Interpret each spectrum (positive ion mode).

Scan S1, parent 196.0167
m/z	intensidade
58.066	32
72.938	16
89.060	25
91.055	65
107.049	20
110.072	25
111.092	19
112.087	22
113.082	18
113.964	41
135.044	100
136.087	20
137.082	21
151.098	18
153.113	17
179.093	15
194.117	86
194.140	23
Low-mass fragments fit 107.049 C7H7O+, 91.055 C7H7+. Possible markers: 91.055 (benzyl or tropylium). No formula scored well. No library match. Eluted at 215 s.

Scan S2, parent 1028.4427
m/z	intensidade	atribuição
72.081	40	C4H10N+
74.061	12	C3H8NO+
83.061	11	C4H7N2+
84.045	50	C4H6NO+
84.081	100	C5H10N+
86.097	89	C5H12N+
91.055	11	C7H7+
96.045	12	C5H6NO+
101.071	9	C4H9N2O+
102.055	9	C4H8NO2+
104.053	7	C4H10NS+
110.071	49	C5H8N3+
120.081	53	C8H10N+
126.055	10	C6H8NO2+
129.102	52	C6H13N2O+
136.076	27	C8H10NO+
138.055	39	C7H8NO2+
204.086	8
Ion formula probably C45H66N13O11S2+. Eluted at 356 s.

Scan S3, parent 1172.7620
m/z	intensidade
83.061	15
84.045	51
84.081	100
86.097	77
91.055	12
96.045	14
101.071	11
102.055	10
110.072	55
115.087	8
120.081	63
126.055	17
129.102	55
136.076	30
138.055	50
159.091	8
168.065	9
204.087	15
Low-mass fragments fit 120.081 C8H10N+, 115.087 C5H11N2O+, 110.072 C5H8N3+, 102.055 C4H8NO2+, 101.071 C4H9N2O+, 96.045 C5H6NO+, 91.055 C7H7+, 86.097 C5H12N+, 84.081 C5H10N+, 84.045 C4H6NO+, 83.061 C4H7N2+. Possible markers: 120.081 (phenylalanine immonium), 110.072 (histidine immonium), 86.097 (leucine or isoleucine immonium). No formula scored well. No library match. Eluted at 359 s.

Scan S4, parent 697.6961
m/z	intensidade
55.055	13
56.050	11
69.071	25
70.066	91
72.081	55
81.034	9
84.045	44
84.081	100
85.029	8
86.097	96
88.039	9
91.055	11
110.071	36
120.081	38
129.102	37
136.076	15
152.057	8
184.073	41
Low-mass fragments fit 120.081 C8H10N+, 110.071 C5H8N3+, 91.055 C7H7+, 88.039 C3H6NO2+, 86.097 C5H12N+, 85.029 C4H5O2+, 84.081 C5H10N+, 84.045 C4H6NO+, 81.034 C5H5O+, 72.081 C4H10N+, 70.066 C4H8N+, 69.071 C5H9+, 56.050 C3H6N+, 55.055 C4H7+. Possible markers: 120.081 (phenylalanine immonium), 110.071 (histidine immonium), 84.081 (lysine or pipecolate immonium). Tentative formulas, best first: C47H89N2O+ (score 0.34, explains 75%). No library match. Eluted at 359 s.

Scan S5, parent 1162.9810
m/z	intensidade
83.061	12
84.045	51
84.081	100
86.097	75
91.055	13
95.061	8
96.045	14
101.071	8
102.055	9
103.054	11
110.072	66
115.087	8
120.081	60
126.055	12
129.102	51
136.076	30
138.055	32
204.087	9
Low-mass fragments fit 136.076 C8H10NO+, 126.055 C6H8NO2+, 120.081 C8H10N+, 115.087 C5H11N2O+, 110.072 C5H8N3+, 103.054 C8H7+, 102.055 C4H8NO2+, 101.071 C4H9N2O+, 96.045 C5H6NO+, 95.061 C5H7N2+, 91.055 C7H7+, 86.097 C5H12N+, 84.081 C5H10N+, 84.045 C4H6NO+, 83.061 C4H7N2+. Possible markers: 136.076 (tyrosine immonium), 120.081 (phenylalanine immonium), 110.072 (histidine immonium). No formula scored well. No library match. Eluted at 362 s.

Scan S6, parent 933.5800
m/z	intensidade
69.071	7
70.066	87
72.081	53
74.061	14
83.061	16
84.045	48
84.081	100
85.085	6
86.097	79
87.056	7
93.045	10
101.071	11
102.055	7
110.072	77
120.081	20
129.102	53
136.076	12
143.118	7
Low-mass fragments fit 120.081 C8H10N+, 110.072 C5H8N3+, 102.055 C4H8NO2+, 101.071 C4H9N2O+, 93.045 C5H5N2+, 87.056 C3H7N2O+, 86.097 C5H12N+, 84.081 C5H10N+, 84.045 C4H6NO+, 83.061 C4H7N2+, 74.061 C3H8NO+, 72.081 C4H10N+, 70.066 C4H8N+, 69.071 C5H9+. Possible markers: 120.081 (phenylalanine immonium), 110.072 (histidine immonium), 86.097 (leucine or isoleucine immonium). No formula scored well. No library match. Eluted at 362 s.

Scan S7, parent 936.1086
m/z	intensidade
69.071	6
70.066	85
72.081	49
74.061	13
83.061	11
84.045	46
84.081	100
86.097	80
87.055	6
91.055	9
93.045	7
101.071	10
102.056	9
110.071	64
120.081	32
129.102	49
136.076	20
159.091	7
Low-mass fragments fit 120.081 C8H10N+, 110.071 C5H8N3+, 102.056 C4H8NO2+, 101.071 C4H9N2O+, 93.045 C5H5N2+, 91.055 C7H7+, 87.055 C3H7N2O+, 86.097 C5H12N+, 84.081 C5H10N+, 84.045 C4H6NO+, 83.061 C4H7N2+, 74.061 C3H8NO+, 72.081 C4H10N+, 70.066 C4H8N+, 69.071 C5H9+. Possible markers: 120.081 (phenylalanine immonium), 110.071 (histidine immonium), 84.081 (lysine or pipecolate immonium). No formula scored well. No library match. Eluted at 364 s.

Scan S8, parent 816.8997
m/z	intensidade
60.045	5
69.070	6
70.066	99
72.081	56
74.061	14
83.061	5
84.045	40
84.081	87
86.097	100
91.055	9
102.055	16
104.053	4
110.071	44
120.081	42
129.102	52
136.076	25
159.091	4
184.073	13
Low-mass fragments fit 136.076 C8H10NO+, 120.081 C8H10N+, 110.071 C5H8N3+, 102.055 C4H8NO2+, 91.055 C7H7+, 86.097 C5H12N+, 84.081 C5H10N+, 84.045 C4H6NO+, 74.061 C3H8NO+, 72.081 C4H10N+, 70.066 C4H8N+, 69.070 C5H9+, 60.045 C2H6NO+. Possible markers: 136.076 (tyrosine immonium), 120.081 (phenylalanine immonium), 110.071 (histidine immonium). No formula scored well. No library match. Eluted at 365 s.

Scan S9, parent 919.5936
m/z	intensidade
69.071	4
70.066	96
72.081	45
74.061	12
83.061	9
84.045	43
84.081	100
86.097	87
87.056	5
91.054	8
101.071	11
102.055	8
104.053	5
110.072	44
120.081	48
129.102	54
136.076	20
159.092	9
Low-mass fragments fit 159.092 C10H11N2+, 120.081 C8H10N+, 110.072 C5H8N3+, 102.055 C4H8NO2+, 101.071 C4H9N2O+, 91.054 C7H7+, 86.097 C5H12N+, 84.081 C5H10N+, 84.045 C4H6NO+, 83.061 C4H7N2+, 74.061 C3H8NO+, 72.081 C4H10N+, 70.066 C4H8N+. Possible markers: 120.081 (phenylalanine immonium), 110.072 (histidine immonium), 84.081 (lysine or pipecolate immonium). No formula scored well. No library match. Eluted at 365 s.

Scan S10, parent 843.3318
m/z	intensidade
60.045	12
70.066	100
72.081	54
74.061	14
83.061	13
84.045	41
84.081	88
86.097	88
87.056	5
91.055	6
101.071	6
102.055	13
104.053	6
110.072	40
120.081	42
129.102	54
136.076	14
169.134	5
Low-mass fragments fit 136.076 C8H10NO+, 120.081 C8H10N+, 110.072 C5H8N3+, 102.055 C4H8NO2+, 101.071 C4H9N2O+, 91.055 C7H7+, 87.056 C3H7N2O+, 86.097 C5H12N+, 84.081 C5H10N+, 84.045 C4H6NO+, 83.061 C4H7N2+, 74.061 C3H8NO+, 72.081 C4H10N+, 70.066 C4H8N+, 60.045 C2H6NO+. Possible markers: 120.081 (phenylalanine immonium), 110.072 (histidine immonium), 84.081 (lysine or pipecolate immonium). No formula scored well. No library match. Eluted at 366 s.

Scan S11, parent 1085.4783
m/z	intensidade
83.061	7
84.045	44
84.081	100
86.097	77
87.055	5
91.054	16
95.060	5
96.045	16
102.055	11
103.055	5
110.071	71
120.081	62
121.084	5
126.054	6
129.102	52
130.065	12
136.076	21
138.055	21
Low-mass fragments fit 130.065 C9H8N+, 120.081 C8H10N+, 110.071 C5H8N3+, 102.055 C4H8NO2+, 96.045 C5H6NO+, 95.060 C5H7N2+, 91.054 C7H7+, 87.055 C3H7N2O+, 86.097 C5H12N+, 84.081 C5H10N+, 84.045 C4H6NO+, 83.061 C4H7N2+. Possible markers: 120.081 (phenylalanine immonium), 110.071 (histidine immonium), 91.054 (benzyl or tropylium). No formula scored well. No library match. Eluted at 368 s.

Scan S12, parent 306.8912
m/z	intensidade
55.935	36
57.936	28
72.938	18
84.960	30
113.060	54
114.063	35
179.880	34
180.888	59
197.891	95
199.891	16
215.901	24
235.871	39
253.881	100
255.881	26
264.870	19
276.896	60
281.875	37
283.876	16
Reads as inorganic or metal-containing ion. Eluted at 375 s.

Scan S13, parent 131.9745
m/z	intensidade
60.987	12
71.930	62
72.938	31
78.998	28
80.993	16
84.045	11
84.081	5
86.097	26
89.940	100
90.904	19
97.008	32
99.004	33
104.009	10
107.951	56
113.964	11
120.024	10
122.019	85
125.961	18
Neutral losses: H2O to 113.964. No formula scored well. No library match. Eluted at 383 s.

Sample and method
Source: Mus musculus
Acquired on: Q Exactive
Method: C8 column, positive mode, Q Exactive
Extract: methanol-water (1:1)
Material: heart slices
Latitude and longitude as deposited: 35.19 N, 97.44 W
Data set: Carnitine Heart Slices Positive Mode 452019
